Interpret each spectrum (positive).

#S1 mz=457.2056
  63.096=53
  91.887=64
  97.066=62 "C6H9O+"
  121.063=283 "C6H10NaO+"
  123.042=964 "C5H8NaO2+"
  135.926=59
  137.058=999 "C6H10NaO2+"
  165.053=87 "C7H10NaO3+"
  179.068=153 "C8H12NaO3+"
  181.084=112 "C8H14NaO3+"
  197.078=150 "C8H14NaO4+"
  209.080=92 "C9H14NaO4+"
  253.105=92 "C11H18NaO5+"
  383.210=65
  448.707=80
Best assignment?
Likely formula C20H34O10 ([M+Na]+, ion C20H34NaO10+). A better scan would help confirm this. (p = 0.78). RT = 5.3 min

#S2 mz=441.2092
  95.086=85 "C7H11+"
  97.066=123 "C6H9O+"
  111.080=94 "C7H11O+"
  113.060=70 "C6H9O2+"
  121.063=227 "C6H10NaO+"
  123.042=999 "C5H8NaO2+"
  123.081=120 "C8H11O+"
  137.058=576 "C6H10NaO2+"
  139.075=79 "C8H11O2+"
  165.053=86 "C7H10NaO3+"
  177.089=105 "C9H14NaO2+"
  179.068=144 "C8H12NaO3+"
  181.083=145 "C8H14NaO3+"
  209.079=70 "C9H14NaO4+"
  237.110=191 "C11H18NaO4+"
  311.147=175 "C14H24NaO6+ loss of C6H10O3"
  332.022=79
  441.208=113 "C20H34NaO9+ (precursor)"
What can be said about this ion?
Best ion formula, uncertain: C20H34NaO9+. (p = 0.65). RT = 5.5 min

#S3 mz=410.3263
  81.071=82 "C6H9+"
  95.086=108 "C7H11+"
  118.129=59
  119.086=63 "C9H11+"
  147.117=74 "C11H15+"
  163.148=67 "C12H19+"
  175.148=101 "C13H19+"
  195.138=61 "C12H19O2+"
  215.180=70 "C16H23+ loss of C8H21NO4"
  217.931=63
  221.154=62 "C14H21O2+ loss of C10H23NO2"
  229.197=55
  247.171=78
  339.269=152 "C24H35O+ loss of H9NO3"
  357.279=999 "C24H37O2+ loss of 2 H2O + NH3"
  369.885=56
Best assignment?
Likely Hyodeoxycholic acid, CC(CCC(=O)O)C1CCC2C3CC(O)C4CC(O)CCC4(C)C3CCC12C or a close isomer (C24H40O4, [M+NH4]+). (p = 0.82). RT = 5.7 min.
Structure candidates for C24H40O4 [M+NH4]+, most likely first: 40% Hyodeoxycholic acid, CC(CCC(=O)O)C1CCC2C3CC(O)C4CC(O)CCC4(C)C3CCC12C | 11% ChenoDeoxyCholic acid, CC(CCC(=O)O)C1CCC2C3C(O)CC4CC(O)CCC4(C)C3CCC12C | 9% CC(CCC(=O)O)C1CCC2C3CCC4CC(O)CCC4(C)C3C(O)CC12C | 7% CC1CCC2(C)C(C1)CC(O)C1C3CCC(C(C)CCC(=O)O)C3C(O)CC12 | 5% 1beta,3alpha-Dihydroxy-5beta-cholan-24-oic Acid, CC(CCC(=O)O)C1CCC2C3CCC4CC(O)CC(O)C4(C)C3CCC12C | 28% none of these

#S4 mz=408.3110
  121.102=53
  141.134=52
  161.837=59
  213.165=101 "C16H21+ loss of C8H21NO4"
  241.160=55
  261.185=65 "C17H25O2+ loss of C7H17NO2"
  319.244=108
  337.252=445 "C24H33O+ loss of H9NO3"
  355.221=51
  355.263=999 "C24H35O2+ loss of 2 H2O + NH3"
  373.276=314
Which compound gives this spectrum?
Likely 7alpha-hydroxy-3-oxo-5beta-cholan-24-oate, CC(CCC(=O)O)C1CCC2C3C(O)CC4CC(=O)CCC4(C)C3CCC12C or a close isomer (C24H38O4, [M+NH4]+). (p = 0.84). RT = 5.7 min.
Structure candidates for C24H38O4 [M+NH4]+, most likely first: 28% 12alpha-hydroxy-3-oxo-5beta-cholan-24-oate, CC(CCC(=O)O)C1CCC2C3CCC4CC(=O)CCC4(C)C3CC(O)C12C | 21% 7alpha-hydroxy-3-oxo-5beta-cholan-24-oate, CC(CCC(=O)O)C1CCC2C3C(O)CC4CC(=O)CCC4(C)C3CCC12C | 3% CC(CCC(=O)O)C1CCC2C3CC(=O)C4CC(O)CCC4(C)C3CCC12C | 48% none of these

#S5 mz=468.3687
  63.087=34
  76.012=55
  94.055=38
  95.086=42 "C7H11+"
  102.136=43
  145.101=71 "C11H13+"
  147.116=54 "C11H15+"
  159.117=131 "C12H15+"
  161.132=69 "C12H17+"
  163.814=41
  175.070=46
  213.164=61 "C16H21+"
  241.195=49 "C18H25+"
  362.447=52
  379.296=49
  397.310=999 "C27H41O2+ loss of H9NO3"
  415.323=274
Identity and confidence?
Likely trihydroxycholestanoic acid, CC(CCCC(C)C1CCC2C3C(O)CC4CC(O)CCC4(C)C3CC(O)C12C)C(=O)O or a close isomer (C27H46O5, [M+NH4]+). (p = 0.76). RT = 5.8 min.
Structure candidates for C27H46O5 [M+NH4]+, most likely first: 43% trihydroxycholestanoic acid, CC(CCCC(C)C1CCC2C3C(O)CC4CC(O)CCC4(C)C3CC(O)C12C)C(=O)O | 9% CCC1C(O)C2C(CC(O)C3(C)C(C(C)CC(C)C(=O)O)CCC23)C2(C)CCC(O)CC12 | 6% 3alpha,7alpha,24-trihydroxy-5beta-cholestan-26-oic acid, CC(CCC(O)C(C)C(=O)O)C1CCC2C3C(O)CC4CC(O)CCC4(C)C3CCC12C | 5% 1beta,3alpha,7alpha-trihydroxy-5beta-cholestan-26-oic acid, CC(CCCC(C)C1CCC2C3C(O)CC4CC(O)CC(O)C4(C)C3CCC12C)C(=O)O | 5% CCCC1C(O)C2C(CC(O)C3(C)C(C(C)CCC(=O)O)CCC23)C2(C)CCC(O)CC12 | 32% none of these

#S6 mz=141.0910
  55.055=143 "C4H7+ loss of C4H6O2"
  57.034=98 "C3H5O+ loss of C5H8O"
  67.055=160 "C5H7+ loss of C3H6O2"
  81.071=168 "C6H9+ loss of C2H4O2"
  83.050=96 "C5H7O+ loss of C3H6O"
  83.086=118 "C6H11+ loss of C2H2O2"
  85.029=279 "C4H5O2+ loss of C4H8"
  85.065=77 "C5H9O+ loss of C3H4O"
  95.050=235 "C6H7O+ loss of C2H6O"
  95.086=999 "C7H11+ loss of CH2O2"
  97.065=260 "C6H9O+ loss of C2H4O"
  99.045=202 "C5H7O2+ loss of C3H6"
  99.081=412 "C6H11O+ loss of C2H2O"
  113.060=79 "C6H9O2+ loss of C2H4"
  116.972=83
  123.081=544 "C8H11O+ loss of H2O"
  123.117=117
  141.091=282 "C8H13O2+ (precursor)"
What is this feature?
Likely formula C8H12O2 ([M+H]+, ion C8H13O2+). (p = 0.80). RT = 5.8 min

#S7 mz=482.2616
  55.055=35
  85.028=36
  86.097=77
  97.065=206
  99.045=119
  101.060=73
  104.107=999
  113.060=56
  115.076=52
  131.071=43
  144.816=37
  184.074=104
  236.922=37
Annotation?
By mass alone: 115.076 C6H11O2+, 113.060 C6H9O2+, 104.107 C5H14NO+, 101.060 C5H9O2+, 99.045 C5H7O2+, 97.065 C6H9O+. No formula scored well. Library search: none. RT = 6.4 min

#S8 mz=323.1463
  69.071=88 "C5H9+"
  81.070=88 "C6H9+"
  95.086=126 "C7H11+"
  107.086=74 "C8H11+"
  109.065=73 "C7H9O+"
  109.102=245 "C8H13+"
  123.042=170 "C5H8NaO2+"
  123.081=329 "C8H11O+"
  125.096=91 "C8H13O+ loss of C7H11NaO5"
  135.118=67 "C10H15+ loss of C5H9NaO6"
  137.096=100 "C9H13O+ loss of C6H11NaO5"
  149.135=67
  158.129=72
  175.111=76
  193.084=122 "C9H14NaO3+ loss of C6H10O3"
  209.079=242 "C9H14NaO4+ loss of C6H10O2"
  235.131=102 "C12H20NaO3+ loss of C3H4O3"
  323.147=999 "C15H24NaO6+ (precursor)"
Identity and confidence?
Likely formula C15H24O6 ([M+Na]+, ion C15H24NaO6+). (p = 0.85). RT = 6.4 min

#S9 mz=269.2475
  55.055=154 "C4H7+"
  69.071=591 "C5H9+"
  81.071=199 "C6H9+ loss of C11H24O2"
  83.086=301 "C6H11+ loss of C11H22O2"
  95.086=391 "C7H11+ loss of C10H22O2"
  97.102=175 "C7H13+ loss of C10H20O2"
  107.086=201 "C8H11+ loss of C9H22O2"
  109.102=999 "C8H13+ loss of C9H20O2"
  111.117=223 "C8H15+ loss of C9H18O2"
  121.101=221 "C9H13+ loss of C8H20O2"
  123.117=674 "C9H15+ loss of C8H18O2"
  127.112=212 "C8H15O+ loss of C9H18O"
  135.117=186 "C10H15+ loss of C7H18O2"
  137.133=391 "C10H17+ loss of C7H16O2"
  149.133=249
  163.148=187
  191.180=215 "C14H23+ loss of C3H10O2"
  269.248=123 "C17H33O2+ (precursor)"
Identity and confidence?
Likely formula C17H32O2 ([M+H]+, ion C17H33O2+). (p = 0.86). RT = 6.5 min.
Structure candidates for C17H32O2 [M+H]+, most likely first: 16% CC(O)CC1C(C)(O)CCC2C(C)(C)CCCC21C | 84% none of these

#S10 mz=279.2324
  67.055=201 "C5H7+"
  69.071=268 "C5H9+"
  81.071=515 "C6H9+ loss of C12H22O2"
  93.071=182 "C7H9+ loss of C11H22O2"
  95.086=500 "C7H11+ loss of C11H20O2"
  107.086=274 "C8H11+ loss of C10H20O2"
  109.066=179 "C7H9O+ loss of C11H22O"
  109.102=697 "C8H13+ loss of C10H18O2"
  119.086=213 "C9H11+ loss of C9H20O2"
  121.101=314 "C9H13+ loss of C9H18O2"
  123.081=329 "C8H11O+ loss of C10H20O"
  123.117=277 "C9H15+ loss of C9H16O2"
  135.118=199 "C10H15+ loss of C8H16O2"
  137.096=413 "C9H13O+ loss of C9H18O"
  149.024=999
  149.132=164 "C11H17+ loss of C7H14O2"
  221.116=212
  279.231=902 "C18H31O2+ (precursor)"
Best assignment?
Best ion formula, uncertain: C18H31O2+. A better scan would help confirm this. (p = 0.69). RT = 6.6 min

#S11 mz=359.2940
  67.055=193 "C5H7+"
  81.071=681 "C6H9+"
  83.086=176 "C6H11+"
  93.070=316 "C7H9+"
  95.086=929 "C7H11+"
  107.086=461 "C8H11+"
  109.102=577 "C8H13+"
  121.102=729 "C9H13+"
  123.117=175 "C9H15+"
  133.101=187 "C10H13+"
  135.117=999 "C10H15+"
  147.117=173 "C11H15+"
  149.133=781 "C11H17+"
  163.148=349 "C12H19+ loss of C12H20O2"
  177.127=178 "C12H17O+ loss of C12H22O"
  177.163=214 "C13H21+ loss of C11H18O2"
  195.138=266 "C12H19O2+ loss of C12H20"
  359.295=833 "C24H39O2+ (precursor)"
What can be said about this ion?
Tentatively Lithocholic acid, CC(CCC(=O)O)C1CCC2C3CCC4CC(O)CCC4(C)C3CCC12C (C24H40O3, [M+H-H2O]+). (p = 0.61). RT = 6.6 min.
Structure candidates for C24H40O3 [M+H-H2O]+, most likely first: 61% Lithocholic acid, CC(CCC(=O)O)C1CCC2C3CCC4CC(O)CCC4(C)C3CCC12C | 4% CC(CCC(=O)O)C1CCC2C3CCC4CCCC(O)C4(C)C3CCC12C | 3% 7alpha-Hydroxy-5beta-cholan-24-oic Acid, CC(CCC(=O)O)C1CCC2C3C(O)CC4CCCCC4(C)C3CCC12C | 32% none of these

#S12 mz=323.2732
  81.071=67 "C6H9+"
  93.070=67 "C7H9+"
  95.086=129 "C7H11+"
  107.086=82 "C8H11+"
  109.102=107 "C8H13+"
  119.086=67 "C9H11+"
  121.101=123 "C9H13+"
  123.081=95
  133.101=101 "C10H13+ loss of C14H22"
  135.117=109 "C10H15+ loss of C14H20"
  145.102=74 "C11H13+ loss of C13H22"
  147.117=92 "C11H15+ loss of C13H20"
  159.117=110 "C12H15+ loss of C12H20"
  161.133=81 "C12H17+ loss of C12H18"
  187.148=115 "C14H19+ loss of C10H16"
  213.164=192 "C16H21+ loss of C8H14"
  227.180=76 "C17H23+ loss of C7H12"
  323.274=999 "C24H35+ (precursor)"
Which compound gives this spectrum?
Ion formula C24H35+; adduct and structure open. A better scan would help confirm this. (p = 0.92). RT = 6.7 min

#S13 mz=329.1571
  80.025=77
  81.070=83 "C6H9+"
  85.029=72 "C4H5O2+"
  95.047=84 "C4H8NaO+"
  97.065=121 "C6H9O+"
  99.045=71 "C5H7O2+"
  101.061=73 "C5H9O2+"
  113.060=148 "C6H9O2+"
  123.042=316 "C5H8NaO2+"
  123.081=112 "C8H11O+"
  125.021=130 "C4H6NaO3+"
  137.058=286 "C6H10NaO2+ loss of C8H16O5"
  181.084=222 "C8H14NaO3+ loss of C6H12O4"
  183.063=270 "C7H12NaO4+ loss of C7H14O3"
  197.079=259 "C8H14NaO4+ loss of C6H12O3"
  226.743=70
  255.121=466 "C11H20NaO5+ loss of C3H6O2"
  329.157=999 "C14H26NaO7+ (precursor)"
Which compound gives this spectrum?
Likely formula C14H26O7 ([M+Na]+, ion C14H26NaO7+). (p = 0.80). RT = 6.7 min

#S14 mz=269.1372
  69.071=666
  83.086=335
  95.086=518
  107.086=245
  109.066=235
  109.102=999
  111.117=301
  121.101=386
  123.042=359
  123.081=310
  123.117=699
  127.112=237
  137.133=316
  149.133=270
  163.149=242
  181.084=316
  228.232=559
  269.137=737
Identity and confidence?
By mass alone: 163.149 C12H19+, 149.133 C11H17+, 137.133 C10H17+, 127.112 C8H15O+, 123.117 C9H15+, 123.081 C8H11O+, 121.101 C9H13+, 111.117 C8H15+, 109.102 C8H13+, 95.086 C7H11+, 83.086 C6H11+. No formula scored well. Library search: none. RT = 6.7 min

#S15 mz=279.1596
  67.055=140 "C5H7+"
  69.071=244 "C5H9+"
  81.071=183 "C6H9+ loss of C10H14O4"
  83.086=167 "C6H11+ loss of C10H12O4"
  93.070=137 "C7H9+ loss of C9H14O4"
  95.086=382 "C7H11+ loss of C9H12O4"
  107.086=242 "C8H11+ loss of C8H12O4"
  109.102=638 "C8H13+ loss of C8H10O4"
  121.101=316 "C9H13+ loss of C7H10O4"
  123.080=356 "C8H11O+ loss of C8H12O3"
  123.117=140 "C9H15+ loss of C7H8O4"
  137.096=394 "C9H13O+ loss of C7H10O3"
  149.023=999 "C8H5O3+ loss of C8H18O"
  149.133=131 "C11H17+ loss of C5H6O4"
  163.112=136 "C11H15O+ loss of C5H8O3"
  219.056=150
  261.148=144
  279.157=494 "C16H23O4+ (precursor)"
Best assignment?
Likely formula C16H22O4 ([M+H]+, ion C16H23O4+). (p = 0.90). RT = 7.0 min.
Structure candidates for C16H22O4 [M+H]+, most likely first: 12% Dibutyl phthalate, CCCCOC(=O)c1ccccc1C(=O)OCCCC | 3% ditert-butyl benzene-1,4-dicarboxylate, CC(C)(C)OC(=O)c1ccc(C(=O)OC(C)(C)C)cc1 | 85% none of these

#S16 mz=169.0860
  69.034=57 "C4H5O+ loss of C5H8O2"
  79.055=51 "C6H7+ loss of C3H6O3"
  81.071=409 "C6H9+ loss of C3H4O3"
  95.086=48 "C7H11+ loss of C2H2O3"
  99.081=57 "C6H11O+ loss of C3H2O2"
  109.065=999 "C7H9O+ loss of C2H4O2"
  109.102=49
  111.045=335 "C6H7O2+ loss of C3H6O"
  111.081=29
  113.060=31
  123.081=522 "C8H11O+ loss of CH2O2"
  123.117=45
  127.076=158 "C7H11O2+ loss of C2H2O"
  141.091=40
  151.076=43 "C9H11O2+ loss of H2O"
  169.086=213 "C9H13O3+ (precursor)"
Annotation?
Likely formula C9H12O3 ([M+H]+, ion C9H13O3+). (p = 0.83). RT = 7.0 min.
Structure candidates for C9H12O3 [M+H]+, most likely first: 14% 3-methyl-2-(3-oxobutyl)-2H-furan-5-one, CC(=O)CCC1OC(=O)C=C1C | 14% 3,5-dimethyl-5-(2-oxopropyl)furan-2-one, CC(=O)CC1(C)C=C(C)C(=O)O1 | 5% CC(=O)CCC1=C(C)COC1=O (in silico) | 67% none of these

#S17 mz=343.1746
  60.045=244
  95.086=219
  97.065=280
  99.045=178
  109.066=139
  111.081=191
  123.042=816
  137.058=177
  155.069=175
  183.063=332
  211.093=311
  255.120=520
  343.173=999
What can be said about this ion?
By mass alone: 111.081 C7H11O+, 97.065 C6H9O+, 95.086 C7H11+. No formula scored well. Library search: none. RT = 7.1 min

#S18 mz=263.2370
  57.071=232 "C4H9+"
  67.055=315 "C5H7+ loss of C13H24O"
  69.071=127 "C5H9+ loss of C13H22O"
  71.087=132 "C5H11+ loss of C13H20O"
  81.071=593 "C6H9+ loss of C12H22O"
  95.086=476 "C7H11+ loss of C11H20O"
  107.086=214 "C8H11+ loss of C10H20O"
  109.102=336 "C8H13+ loss of C10H18O"
  121.101=251 "C9H13+ loss of C9H18O"
  123.081=135 "C8H11O+ loss of C10H20"
  123.117=254 "C9H15+ loss of C9H16O"
  133.101=283 "C10H13+ loss of C8H18O"
  135.117=195 "C10H15+ loss of C8H16O"
  147.117=198 "C11H15+ loss of C7H16O"
  149.133=155 "C11H17+ loss of C7H14O"
  161.133=156 "C12H17+ loss of C6H14O"
  245.227=510 "C18H29+ loss of H2O"
  263.237=999 "C18H31O+ (precursor)"
Best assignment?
Ion formula C18H31O+; adduct and structure open. (p = 1.00). RT = 7.1 min

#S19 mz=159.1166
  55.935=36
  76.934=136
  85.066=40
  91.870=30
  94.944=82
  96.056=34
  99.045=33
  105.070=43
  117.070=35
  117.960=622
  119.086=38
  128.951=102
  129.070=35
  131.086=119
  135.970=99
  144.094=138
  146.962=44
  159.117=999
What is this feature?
Ion formula C12H15+; adduct and structure open. A better scan would help confirm this. RT = 7.1 min

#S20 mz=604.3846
  87.045=442 "C4H7O2+"
  121.065=166 "C8H9O+"
  163.076=94 "C10H11O2+"
  163.988=32
  177.128=999 "C12H17O+ (piece *Cc1cc(C)c(O)c(C(C)(C)C)c1)"
  193.885=28
  196.788=29
  200.134=27
  207.102=581 "C12H15O3+"
  219.138=52 "C14H19O2+ (piece *C(=O)CCc1cc(C)c(O)c(C(C)(C)C)c1)"
  250.842=28
  263.164=634 "C16H23O3+ (piece *CCOC(=O)CCc1cc(C)c(O)c(C(C)(C)C)c1)"
  375.799=29
Best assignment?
[M+NH4]+ of C34H50O8, probably Cc1cc(CCC(=O)OCCOCCOCCOC(=O)CCc2cc(C)c(O)c(C(C)(C)C)c2)cc(C(C)(C)C)c1O. (p = 0.85). RT = 7.2 min.
Structure candidates for C34H50O8 [M+NH4]+, most likely first: 85% Cc1cc(CCC(=O)OCCOCCOCCOC(=O)CCc2cc(C)c(O)c(C(C)(C)C)c2)cc(C(C)(C)C)c1O | 15% none of these

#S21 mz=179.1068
  81.070=40
  93.070=87 "C7H9+ loss of C4H6O2"
  95.086=115 "C7H11+ loss of C4H4O2"
  99.044=43 "C5H7O2+ loss of C6H8"
  107.086=55 "C8H11+ loss of C3H4O2"
  109.065=57 "C7H9O+ loss of C4H6O"
  109.102=82 "C8H13+ loss of C3H2O2"
  119.086=97 "C9H11+ loss of C2H4O2"
  121.065=56 "C8H9O+ loss of C3H6O"
  121.101=176 "C9H13+ loss of C2H2O2"
  133.101=143 "C10H13+ loss of CH2O2"
  135.080=48 "C9H11O+ loss of C2H4O"
  136.089=139 "C9H12O+•"
  137.060=46 "C8H9O2+ loss of C3H6"
  137.096=999 "C9H13O+ loss of C2H2O"
  151.112=67 "C10H15O+ loss of CO"
  161.096=256 "C11H13O+ loss of H2O"
  179.107=869 "C11H15O2+ (precursor)"
Best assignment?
Likely formula C11H14O2 ([M+H]+, ion C11H15O2+). (p = 0.84). RT = 7.2 min.
Structure candidates for C11H14O2 [M+H]+, most likely first: 16% 3-acetyl-2,4,4-trimethylcyclohexa-2,5-dien-1-one, CC(=O)C1=C(C)C(=O)C=CC1(C)C | 10% 2,6-dimethyl-6-(2-oxopropyl)cyclohexa-2,4-dien-1-one, CC(=O)CC1(C)C=CC=C(C)C1=O | 7% 5-acetyl-4,6,6-trimethylcyclohexa-2,4-dien-1-one, CC(=O)C1=C(C)C=CC(=O)C1(C)C | 67% none of these

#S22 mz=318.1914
  57.034=91 "C3H5O+"
  59.050=97 "C3H7O+"
  69.071=177 "C5H9+"
  84.061=86
  95.086=181 "C7H11+"
  97.065=801 "C6H9O+"
  99.045=999 "C5H7O2+"
  101.060=326 "C5H9O2+"
  109.066=101 "C7H9O+"
  109.101=115 "C8H13+"
  111.045=77 "C6H7O2+"
  113.060=222 "C6H9O2+"
  115.076=337 "C6H11O2+"
  123.081=214 "C8H11O+ loss of C7H17NO5"
  137.096=109 "C9H13O+ loss of C6H15NO5"
  157.086=290 "C8H13O3+ loss of C7H15NO3"
  245.721=81
  282.867=87
Identity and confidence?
Likely formula C15H24O6 ([M+NH4]+, ion C15H28NO6+). (p = 0.89). RT = 7.2 min

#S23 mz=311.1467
  55.055=167 "C4H7+"
  69.071=850 "C5H9+"
  81.071=321 "C6H9+"
  83.086=473 "C6H11+"
  95.086=625 "C7H11+"
  97.066=171 "C6H9O+"
  97.102=390 "C7H13+"
  109.102=999 "C8H13+"
  111.117=332 "C8H15+"
  121.102=192 "C9H13+ loss of C5H11NaO6"
  123.042=509 "C5H8NaO2+ loss of C9H16O4"
  123.081=251 "C8H11O+ loss of C6H13NaO5"
  123.117=470 "C9H15+ loss of C5H9NaO6"
  137.133=231 "C10H17+ loss of C4H7NaO6"
  149.133=270 "C11H17+ loss of C3H7NaO6"
  151.148=434 "C11H19+ loss of C3H5NaO6"
  181.083=287 "C8H14NaO3+ loss of C6H10O3"
  311.148=464 "C14H24NaO6+ (precursor)"
Identity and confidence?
Likely formula C14H24O6 ([M+Na]+, ion C14H24NaO6+). (p = 0.74). RT = 7.5 min

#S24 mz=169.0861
  69.034=40
  79.055=54 "C6H7+ loss of C3H6O3"
  81.071=400 "C6H9+ loss of C3H4O3"
  95.050=31
  95.086=61 "C7H11+ loss of C2H2O3"
  99.081=63 "C6H11O+ loss of C3H2O2"
  109.065=999 "C7H9O+ loss of C2H4O2"
  109.102=23
  111.044=328 "C6H7O2+ loss of C3H6O"
  111.081=29
  113.060=23
  123.081=565 "C8H11O+ loss of CH2O2"
  123.117=34
  127.076=177 "C7H11O2+ loss of C2H2O"
  141.091=52 "C8H13O2+ loss of CO"
  151.076=69 "C9H11O2+ loss of H2O"
  169.086=212 "C9H13O3+ (precursor)"
Annotation?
Likely formula C9H12O3 ([M+H]+, ion C9H13O3+). (p = 0.83). RT = 7.7 min.
Structure candidates for C9H12O3 [M+H]+, most likely first: 14% 3-methyl-2-(3-oxobutyl)-2H-furan-5-one, CC(=O)CCC1OC(=O)C=C1C | 14% 3,5-dimethyl-5-(2-oxopropyl)furan-2-one, CC(=O)CC1(C)C=C(C)C(=O)O1 | 5% CC(=O)CCC1=C(C)COC1=O (in silico) | 67% none of these

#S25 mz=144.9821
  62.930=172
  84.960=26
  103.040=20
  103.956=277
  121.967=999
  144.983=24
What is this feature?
Likely inorganic or metal-containing ion. (p = 0.80). RT = 7.8 min

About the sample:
Organism: Homo sapiens
Acquired on: Q Exactive
Study design: Human fecal samples collected from participants at several sites over a series of study days, analysed by untargeted LC-MS/MS. This follow-up extends an earlier dataset; the design appears to be a time series per participant, with blanks, standards and wash runs for quality control.
Preparation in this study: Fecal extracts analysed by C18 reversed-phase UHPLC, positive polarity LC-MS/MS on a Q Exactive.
Run details: method: C18 RP-UHPLC, positive LC-MS/MS, Q Exactive; time: day 10; material: feces
Title: SEED - Hyperbaric Follow-Up Nov 2020
